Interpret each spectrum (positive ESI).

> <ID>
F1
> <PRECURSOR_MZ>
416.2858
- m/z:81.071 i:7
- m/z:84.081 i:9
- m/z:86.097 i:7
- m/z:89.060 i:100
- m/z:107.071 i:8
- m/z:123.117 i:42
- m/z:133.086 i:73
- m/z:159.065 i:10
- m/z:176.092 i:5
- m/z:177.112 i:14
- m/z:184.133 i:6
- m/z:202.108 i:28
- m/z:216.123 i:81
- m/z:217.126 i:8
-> Small ions: 133.086 C6H13O3+, 123.117 C9H15+, 107.071 C4H11O3+, 89.060 C4H9O2+, 86.097 C5H12N+, 84.081 C5H10N+, 81.071 C6H9+. Commonly read as 133.086 (polyethylene glycol unit), 89.060 (polyethylene glycol unit), though other structures fit. No formula scored well. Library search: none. RT 162 s.

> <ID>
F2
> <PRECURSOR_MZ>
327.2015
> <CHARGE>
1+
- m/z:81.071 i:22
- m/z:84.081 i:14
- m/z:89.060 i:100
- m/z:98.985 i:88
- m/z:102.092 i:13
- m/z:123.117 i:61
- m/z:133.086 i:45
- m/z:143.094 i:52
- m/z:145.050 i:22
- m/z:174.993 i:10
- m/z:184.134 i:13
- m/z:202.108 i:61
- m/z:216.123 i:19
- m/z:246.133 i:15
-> Small ions: 133.086 C6H13O3+, 123.117 C9H15+, 102.092 C5H12NO+, 89.060 C4H9O2+, 84.081 C5H10N+, 81.071 C6H9+. Commonly read as 133.086 (polyethylene glycol unit), 89.060 (polyethylene glycol unit), though other structures fit. No formula scored well. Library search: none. RT 160 s.

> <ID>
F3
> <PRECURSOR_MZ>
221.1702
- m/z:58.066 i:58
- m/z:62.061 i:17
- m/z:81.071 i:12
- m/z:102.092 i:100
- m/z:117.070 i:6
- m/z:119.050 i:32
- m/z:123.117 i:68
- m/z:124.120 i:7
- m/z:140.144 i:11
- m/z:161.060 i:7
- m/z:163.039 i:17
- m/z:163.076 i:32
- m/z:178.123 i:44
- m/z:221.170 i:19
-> Small ions: 102.092 C5H12NO+, 62.061 C2H8NO+. No formula scored well. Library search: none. RT 151 s.

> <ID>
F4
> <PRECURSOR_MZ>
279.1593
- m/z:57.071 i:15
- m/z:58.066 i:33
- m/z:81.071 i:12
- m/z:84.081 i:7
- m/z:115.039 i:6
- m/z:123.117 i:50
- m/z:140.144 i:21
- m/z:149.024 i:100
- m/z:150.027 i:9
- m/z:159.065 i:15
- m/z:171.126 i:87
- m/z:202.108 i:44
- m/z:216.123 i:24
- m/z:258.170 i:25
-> The ion is C16H23O4+. This scan alone may not settle the call. Much of the strong signal is not assigned to this ion. RT 163 s.

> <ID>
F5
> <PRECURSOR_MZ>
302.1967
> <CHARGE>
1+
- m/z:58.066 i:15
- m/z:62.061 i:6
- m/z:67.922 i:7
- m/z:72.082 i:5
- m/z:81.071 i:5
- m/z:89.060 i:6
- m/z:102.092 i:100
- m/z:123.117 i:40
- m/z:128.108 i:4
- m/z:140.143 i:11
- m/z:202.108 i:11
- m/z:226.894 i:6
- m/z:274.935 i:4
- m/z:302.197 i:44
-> Tentatively CC1(C)CC(OC(=O)CCC(=O)O)CC(C)(C)N1CCO (C15H27NO5, [M+H]+). RT 154 s.
Chance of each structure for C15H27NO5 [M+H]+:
  CC1(C)CC(OC(=O)CCC(=O)O)CC(C)(C)N1CCO (0.61)
  CC1(C)CC(O)CC(C)(C)N1CCOC(=O)CCC(=O)O (0.05)
  CCON1C(C)(C)CC(OC(=O)CCC(=O)O)CC1(C)C (0.04)
  CC(O)N1C(C)(C)CC(OC(=O)CCC(=O)O)CC1(C)C (0.03)
  something else (0.27)
Assigned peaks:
  m/z 58.066 C3H8N+
  m/z 62.061 C2H8NO+
  m/z 72.082 C4H10N+
  m/z 81.071 C6H9+
  m/z 89.060 C4H9O2+
  m/z 102.092 C5H12NO+
  m/z 123.117 C9H15+
  m/z 128.108 C7H14NO+
  m/z 140.143 C9H18N+
  m/z 202.108 C9H16NO4+
  m/z 302.197 C15H28NO5+ precursor

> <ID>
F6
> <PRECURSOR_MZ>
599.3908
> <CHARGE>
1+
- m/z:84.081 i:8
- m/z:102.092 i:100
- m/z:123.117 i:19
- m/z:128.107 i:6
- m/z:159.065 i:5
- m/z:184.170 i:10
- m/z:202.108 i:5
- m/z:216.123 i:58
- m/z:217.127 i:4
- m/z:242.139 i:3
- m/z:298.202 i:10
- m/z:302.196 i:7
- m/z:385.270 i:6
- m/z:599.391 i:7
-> Small ions: 128.107 C7H14NO+, 123.117 C9H15+, 102.092 C5H12NO+, 84.081 C5H10N+. Ranked ion formulas (unconfirmed): C31H55N2O9+ 0.44. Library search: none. RT 161 s.

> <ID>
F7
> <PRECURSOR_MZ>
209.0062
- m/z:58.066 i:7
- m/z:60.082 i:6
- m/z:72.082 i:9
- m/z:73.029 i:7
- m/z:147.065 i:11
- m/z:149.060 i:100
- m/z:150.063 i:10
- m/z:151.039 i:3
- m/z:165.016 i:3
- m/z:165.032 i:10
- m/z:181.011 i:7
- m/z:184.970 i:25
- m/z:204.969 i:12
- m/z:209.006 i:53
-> Small ions: 73.029 C3H5O2+. No formula scored well. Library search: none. RT 142 s.

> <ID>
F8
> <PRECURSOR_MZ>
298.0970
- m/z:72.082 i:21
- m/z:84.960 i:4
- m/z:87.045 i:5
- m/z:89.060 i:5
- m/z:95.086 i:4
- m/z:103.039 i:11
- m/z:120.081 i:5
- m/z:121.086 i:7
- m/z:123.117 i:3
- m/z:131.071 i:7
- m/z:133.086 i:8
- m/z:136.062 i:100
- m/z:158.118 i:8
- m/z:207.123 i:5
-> Tentatively 5'-methylthioadenosine, CSCC1OC(n2cnc3c(N)ncnc32)C(O)C1O (C11H15N5O3S, [M+H]+). Likely class: 5'-deoxyribonucleosides. RT 152 s.
Chance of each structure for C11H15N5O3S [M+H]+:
  5'-methylthioadenosine, CSCC1OC(n2cnc3c(N)ncnc32)C(O)C1O (0.63)
  CSCC1OCC(O)(n2cnc3c(N)ncnc32)C1O (0.04)
  something else (0.33)
Assigned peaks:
  m/z 72.082 C4H10N+
  m/z 87.045 C4H7O2+
  m/z 103.039 C4H7O3+
  m/z 120.081 C8H10N+
  m/z 121.086 C5H13O3+
  m/z 131.071 C6H11O3+
  m/z 136.062 C5H6N5+

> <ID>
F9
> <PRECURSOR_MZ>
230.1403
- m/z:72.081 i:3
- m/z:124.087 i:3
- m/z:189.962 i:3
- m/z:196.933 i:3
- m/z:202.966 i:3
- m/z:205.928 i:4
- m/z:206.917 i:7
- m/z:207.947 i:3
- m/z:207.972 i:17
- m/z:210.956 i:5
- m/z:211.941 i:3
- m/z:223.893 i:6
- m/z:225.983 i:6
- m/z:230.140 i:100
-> Small ions: 124.087 C6H10N3+, 72.081 C4H10N+. No formula scored well. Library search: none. RT 145 s.

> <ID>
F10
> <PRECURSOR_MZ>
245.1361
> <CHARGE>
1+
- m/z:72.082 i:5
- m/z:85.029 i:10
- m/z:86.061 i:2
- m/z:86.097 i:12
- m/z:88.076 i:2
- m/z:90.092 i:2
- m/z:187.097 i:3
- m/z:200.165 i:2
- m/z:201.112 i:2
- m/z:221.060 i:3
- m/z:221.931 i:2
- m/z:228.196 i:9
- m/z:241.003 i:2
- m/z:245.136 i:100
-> Small ions: 90.092 C4H12NO+, 88.076 C4H10NO+, 86.097 C5H12N+, 86.061 C4H8NO+, 72.082 C4H10N+. Commonly read as 86.097 (leucine or isoleucine immonium), though other structures fit. No formula scored well. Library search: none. RT 163 s.

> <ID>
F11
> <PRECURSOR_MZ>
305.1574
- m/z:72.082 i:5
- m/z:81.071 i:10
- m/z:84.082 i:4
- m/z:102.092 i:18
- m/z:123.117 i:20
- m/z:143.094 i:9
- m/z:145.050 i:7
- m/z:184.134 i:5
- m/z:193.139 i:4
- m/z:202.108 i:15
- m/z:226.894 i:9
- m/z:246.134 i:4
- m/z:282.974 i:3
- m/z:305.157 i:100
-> Small ions: 123.117 C9H15+, 102.092 C5H12NO+, 84.082 C5H10N+, 81.071 C6H9+, 72.082 C4H10N+. Commonly read as 84.082 (lysine or pipecolate immonium), though other structures fit. No formula scored well. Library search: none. RT 157 s.

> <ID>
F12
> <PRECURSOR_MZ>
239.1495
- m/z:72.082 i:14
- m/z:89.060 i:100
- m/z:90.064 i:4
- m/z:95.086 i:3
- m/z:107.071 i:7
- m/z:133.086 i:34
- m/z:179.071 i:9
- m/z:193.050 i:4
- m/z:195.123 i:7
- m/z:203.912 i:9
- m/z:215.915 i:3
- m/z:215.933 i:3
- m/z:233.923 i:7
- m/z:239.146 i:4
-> Tentatively pentaethylene glycol, OCCOCCOCCOCCOCCO or a related isomer (C10H22O6, [M+H]+). RT 150 s.
Chance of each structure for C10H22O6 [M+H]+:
  pentaethylene glycol, OCCOCCOCCOCCOCCO (0.45)
  2-[2-[1-[2-(2-hydroxyethoxy)ethoxy]ethoxy]ethoxy]ethanol, CC(OCCOCCO)OCCOCCO (0.05)
  something else (0.50)
Assigned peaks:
  m/z 89.060 C4H9O2+
  m/z 107.071 C4H11O3+
  m/z 133.086 C6H13O3+
  m/z 195.123 C8H19O5+ loss of C2H4O

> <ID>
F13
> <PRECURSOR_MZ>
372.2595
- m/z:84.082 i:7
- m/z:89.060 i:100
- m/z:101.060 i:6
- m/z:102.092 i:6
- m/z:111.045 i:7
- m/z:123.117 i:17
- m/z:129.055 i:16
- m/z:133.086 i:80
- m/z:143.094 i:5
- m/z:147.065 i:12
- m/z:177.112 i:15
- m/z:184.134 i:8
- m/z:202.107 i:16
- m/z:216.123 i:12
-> Ion C16H38NO8+, likely [M+NH4]+ of C16H34O8; structure open. Likely class: Organooxygen compounds. This scan alone may not settle the call. RT 159 s.
Chance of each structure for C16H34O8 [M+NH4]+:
  CCOCCOCCOCCOCCOCCOCCOCCO (0.26)
  something else (0.74)
Assigned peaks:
  m/z 89.060 C4H9O2+
  m/z 101.060 C5H9O2+
  m/z 111.045 C6H7O2+
  m/z 123.117 C9H15+
  m/z 129.055 C6H9O3+
  m/z 133.086 C6H13O3+
  m/z 147.065 C6H11O4+
  m/z 177.112 C8H17O4+
  m/z 184.134 C10H18NO2+
  m/z 202.107 C9H16NO4+

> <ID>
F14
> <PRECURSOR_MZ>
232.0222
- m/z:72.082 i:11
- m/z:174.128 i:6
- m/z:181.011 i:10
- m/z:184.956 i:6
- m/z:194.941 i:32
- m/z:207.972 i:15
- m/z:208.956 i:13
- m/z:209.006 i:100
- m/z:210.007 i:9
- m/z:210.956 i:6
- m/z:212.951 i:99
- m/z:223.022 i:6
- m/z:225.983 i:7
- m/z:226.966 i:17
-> No formula scored well. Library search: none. RT 143 s.

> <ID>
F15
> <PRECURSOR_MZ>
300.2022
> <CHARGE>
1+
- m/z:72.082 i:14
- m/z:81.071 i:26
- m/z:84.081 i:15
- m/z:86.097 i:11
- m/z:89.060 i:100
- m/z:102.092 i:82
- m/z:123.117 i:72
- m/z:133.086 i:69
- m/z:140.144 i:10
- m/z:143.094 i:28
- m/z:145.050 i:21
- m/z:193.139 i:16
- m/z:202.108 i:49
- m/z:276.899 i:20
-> Ion formula probably C12H30NO7+. RT 156 s.
Assigned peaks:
  m/z 81.071 C6H9+
  m/z 89.060 C4H9O2+
  m/z 123.117 C9H15+
  m/z 133.086 C6H13O3+
  m/z 145.050 C6H9O4+
  m/z 202.108 C9H16NO4+ loss of C3H14O3

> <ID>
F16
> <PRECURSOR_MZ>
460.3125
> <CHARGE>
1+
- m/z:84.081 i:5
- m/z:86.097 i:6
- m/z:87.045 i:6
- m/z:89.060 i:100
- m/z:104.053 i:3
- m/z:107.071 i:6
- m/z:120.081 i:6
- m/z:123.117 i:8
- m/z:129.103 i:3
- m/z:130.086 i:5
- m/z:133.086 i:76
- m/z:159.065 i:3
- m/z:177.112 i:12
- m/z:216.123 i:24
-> Ion formula probably C20H46NO10+. Likely class: Organooxygen compounds. RT 164 s.
Assigned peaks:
  m/z 87.045 C4H7O2+
  m/z 89.060 C4H9O2+
  m/z 107.071 C4H11O3+
  m/z 123.117 C9H15+
  m/z 133.086 C6H13O3+
  m/z 177.112 C8H17O4+
  m/z 216.123 C10H18NO4+

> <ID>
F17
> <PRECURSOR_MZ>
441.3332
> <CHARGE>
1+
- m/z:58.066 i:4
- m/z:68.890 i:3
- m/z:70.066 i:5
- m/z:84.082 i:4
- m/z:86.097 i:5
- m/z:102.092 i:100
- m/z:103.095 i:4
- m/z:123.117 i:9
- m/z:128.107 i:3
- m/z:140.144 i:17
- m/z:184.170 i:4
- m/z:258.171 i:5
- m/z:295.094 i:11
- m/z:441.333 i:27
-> Ranked ion formulas (unconfirmed): C24H45N2O5+ 0.71. Assuming C24H45N2O5+: fragments: 258.171 C13H24NO4+, 184.170 C11H22NO+, 140.144 C9H18N+, 123.117 C9H15+, 102.092 C5H12NO+, 86.097 C5H12N+, 84.082 C5H10N+, 70.066 C4H8N+. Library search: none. RT 152 s.

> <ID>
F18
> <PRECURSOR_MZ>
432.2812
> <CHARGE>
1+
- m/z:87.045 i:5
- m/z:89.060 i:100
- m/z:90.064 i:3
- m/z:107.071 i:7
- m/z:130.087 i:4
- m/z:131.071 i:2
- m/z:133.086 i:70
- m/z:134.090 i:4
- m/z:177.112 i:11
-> [M+NH4]+ of C18H38O10, probably Nonaethylene glycol, OCCOCCOCCOCCOCCOCCOCCOCCOCCO. Likely class: Organooxygen compounds. RT 164 s.
Chance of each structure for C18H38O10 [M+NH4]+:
  Nonaethylene glycol, OCCOCCOCCOCCOCCOCCOCCOCCOCCO (0.86)
  something else (0.14)
Assigned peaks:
  m/z 87.045 C4H7O2+
  m/z 89.060 C4H9O2+ (piece *CCOCCO)
  m/z 107.071 C4H11O3+ (piece *OCCOCCO)
  m/z 133.086 C6H13O3+ (piece *CCOCCOCCO)
  m/z 177.112 C8H17O4+ (piece *CCOCCOCCOCCO)

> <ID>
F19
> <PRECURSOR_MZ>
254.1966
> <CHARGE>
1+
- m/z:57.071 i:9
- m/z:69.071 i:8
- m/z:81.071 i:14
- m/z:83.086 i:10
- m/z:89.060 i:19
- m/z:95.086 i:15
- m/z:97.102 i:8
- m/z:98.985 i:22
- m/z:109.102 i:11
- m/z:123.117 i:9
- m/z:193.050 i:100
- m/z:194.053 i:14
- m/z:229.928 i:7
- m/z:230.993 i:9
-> No formula scored well. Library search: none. RT 159 s.

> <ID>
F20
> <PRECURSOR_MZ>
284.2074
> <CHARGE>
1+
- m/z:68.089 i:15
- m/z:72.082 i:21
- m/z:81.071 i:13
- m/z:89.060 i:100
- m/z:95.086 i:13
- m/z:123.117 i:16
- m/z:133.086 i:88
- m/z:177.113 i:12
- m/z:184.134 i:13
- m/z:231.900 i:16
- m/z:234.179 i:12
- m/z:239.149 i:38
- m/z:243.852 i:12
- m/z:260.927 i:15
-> The ion is C12H30NO6+. Likely class: Organooxygen compounds. This scan alone may not settle the call. RT 148 s.
Assigned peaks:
  m/z 81.071 C6H9+
  m/z 89.060 C4H9O2+
  m/z 95.086 C7H11+
  m/z 123.117 C9H15+
  m/z 133.086 C6H13O3+
  m/z 184.134 C10H18NO2+
  m/z 239.149 C10H23O6+ loss of C2H7N

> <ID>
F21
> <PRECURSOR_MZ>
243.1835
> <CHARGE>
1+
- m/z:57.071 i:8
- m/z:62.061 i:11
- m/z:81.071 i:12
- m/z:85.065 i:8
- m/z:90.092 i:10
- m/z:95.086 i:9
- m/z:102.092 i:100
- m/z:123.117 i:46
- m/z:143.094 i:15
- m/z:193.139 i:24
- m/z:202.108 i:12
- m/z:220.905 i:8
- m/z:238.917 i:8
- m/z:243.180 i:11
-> Small ions: 123.117 C9H15+, 102.092 C5H12NO+, 95.086 C7H11+, 90.092 C4H12NO+, 81.071 C6H9+, 62.061 C2H8NO+. No formula scored well. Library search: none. RT 144 s.

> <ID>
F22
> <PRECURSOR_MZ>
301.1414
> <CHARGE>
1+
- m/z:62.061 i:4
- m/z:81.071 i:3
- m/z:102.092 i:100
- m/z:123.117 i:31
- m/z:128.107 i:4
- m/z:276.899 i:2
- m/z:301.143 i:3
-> Small ions: 123.117 C9H15+, 102.092 C5H12NO+. No formula scored well. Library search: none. RT 148 s.

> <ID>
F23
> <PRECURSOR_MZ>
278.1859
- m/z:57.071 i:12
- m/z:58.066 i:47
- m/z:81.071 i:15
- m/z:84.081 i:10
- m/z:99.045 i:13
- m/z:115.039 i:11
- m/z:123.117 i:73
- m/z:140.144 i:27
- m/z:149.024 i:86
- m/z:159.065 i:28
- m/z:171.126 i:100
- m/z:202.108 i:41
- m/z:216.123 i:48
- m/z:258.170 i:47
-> Small ions: 140.144 C9H18N+, 123.117 C9H15+, 99.045 C5H7O2+, 84.081 C5H10N+, 81.071 C6H9+. No formula scored well. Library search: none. RT 163 s.

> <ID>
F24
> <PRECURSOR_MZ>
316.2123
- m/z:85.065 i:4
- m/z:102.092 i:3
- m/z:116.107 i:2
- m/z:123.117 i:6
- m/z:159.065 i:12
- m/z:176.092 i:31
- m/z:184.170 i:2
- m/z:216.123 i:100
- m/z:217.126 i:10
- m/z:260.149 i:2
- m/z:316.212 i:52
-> Tentatively COC(=O)CCC(=O)OCCN1C(C)(C)CC(O)CC1(C)C (C16H29NO5, [M+H]+). RT 157 s.
Chance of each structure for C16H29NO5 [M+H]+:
  COC(=O)CCC(=O)OCCN1C(C)(C)CC(O)CC1(C)C (0.65)
  C=C(CC(=O)OC)OOCCN1C(C)(C)CC(O)CC1(C)C (0.06)
  COC(=O)CCC(=O)OCCN1C(C)(C)CCC(O)C1(C)C (0.03)
  something else (0.26)
Assigned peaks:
  m/z 123.117 C9H15+
  m/z 159.065 C7H11O4+
  m/z 176.092 C7H14NO4+
  m/z 216.123 C10H18NO4+
  m/z 316.212 C16H30NO5+ precursor

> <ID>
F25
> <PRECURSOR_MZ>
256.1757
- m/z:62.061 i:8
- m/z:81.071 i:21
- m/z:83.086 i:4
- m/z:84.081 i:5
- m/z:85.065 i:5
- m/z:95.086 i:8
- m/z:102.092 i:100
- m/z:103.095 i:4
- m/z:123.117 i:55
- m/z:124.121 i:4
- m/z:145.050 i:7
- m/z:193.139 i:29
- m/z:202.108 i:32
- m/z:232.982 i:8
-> Ion formula probably C10H26NO6+. Another ion of the same compound would help confirm this. RT 153 s.
Assigned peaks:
  m/z 81.071 C6H9+
  m/z 83.086 C6H11+
  m/z 85.065 C5H9O+
  m/z 95.086 C7H11+
  m/z 123.117 C9H15+

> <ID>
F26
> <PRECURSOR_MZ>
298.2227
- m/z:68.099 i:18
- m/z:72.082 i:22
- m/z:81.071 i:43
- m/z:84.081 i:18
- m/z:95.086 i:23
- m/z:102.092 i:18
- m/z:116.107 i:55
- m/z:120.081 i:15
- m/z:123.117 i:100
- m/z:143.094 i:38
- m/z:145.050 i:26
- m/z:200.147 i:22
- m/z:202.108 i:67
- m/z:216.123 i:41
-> Ion formula probably C13H32NO6+. The call may need more than this one scan. RT 163 s.
Assigned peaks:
  m/z 81.071 C6H9+
  m/z 95.086 C7H11+
  m/z 123.117 C9H15+
  m/z 145.050 C6H9O4+

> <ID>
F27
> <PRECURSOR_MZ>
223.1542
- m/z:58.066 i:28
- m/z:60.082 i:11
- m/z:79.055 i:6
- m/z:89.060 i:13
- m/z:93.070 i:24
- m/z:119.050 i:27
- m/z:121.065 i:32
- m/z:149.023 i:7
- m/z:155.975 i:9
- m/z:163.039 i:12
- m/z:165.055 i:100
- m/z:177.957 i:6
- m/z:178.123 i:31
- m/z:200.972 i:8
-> Ion formula probably C10H23O5+. Much of the strong signal is not assigned to this ion. RT 163 s.

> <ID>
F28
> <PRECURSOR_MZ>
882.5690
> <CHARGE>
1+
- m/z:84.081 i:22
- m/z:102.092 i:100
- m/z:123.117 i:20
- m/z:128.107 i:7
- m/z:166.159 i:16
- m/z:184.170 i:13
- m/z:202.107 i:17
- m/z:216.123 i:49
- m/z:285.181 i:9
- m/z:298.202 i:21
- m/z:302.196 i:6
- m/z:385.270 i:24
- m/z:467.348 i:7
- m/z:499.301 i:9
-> Small ions: 166.159 C11H20N+, 128.107 C7H14NO+, 123.117 C9H15+, 102.092 C5H12NO+, 84.081 C5H10N+. Commonly read as 84.081 (lysine or pipecolate immonium), though other structures fit. No formula scored well. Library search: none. RT 160 s.

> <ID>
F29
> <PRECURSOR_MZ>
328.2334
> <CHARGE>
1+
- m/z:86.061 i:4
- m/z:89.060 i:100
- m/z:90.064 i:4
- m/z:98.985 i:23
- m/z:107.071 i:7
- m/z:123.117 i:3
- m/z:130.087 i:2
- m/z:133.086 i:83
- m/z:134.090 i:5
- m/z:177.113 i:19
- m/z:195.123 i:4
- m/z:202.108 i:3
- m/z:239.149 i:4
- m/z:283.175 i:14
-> Ion C14H34NO7+, likely [M+NH4]+ of C14H30O7; structure open. Likely class: Organooxygen compounds. This scan alone may not settle the call. RT 155 s.
Chance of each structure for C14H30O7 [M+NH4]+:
  CCOCCOCCOCCOCCOCCOCCO (0.39)
  CCC(O)COCCOCCOCCOCCOCCO (0.03)
  something else (0.58)
Assigned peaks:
  m/z 89.060 C4H9O2+
  m/z 107.071 C4H11O3+
  m/z 133.086 C6H13O3+
  m/z 177.113 C8H17O4+
  m/z 195.123 C8H19O5+
  m/z 283.175 C12H27O7+ loss of C2H7N

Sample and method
Organism or sample type: Mus musculus
Acquired on: Q Exactive Plus
Treatment: acetamiprid
Material: cells
Strain: Neuro-2a
Data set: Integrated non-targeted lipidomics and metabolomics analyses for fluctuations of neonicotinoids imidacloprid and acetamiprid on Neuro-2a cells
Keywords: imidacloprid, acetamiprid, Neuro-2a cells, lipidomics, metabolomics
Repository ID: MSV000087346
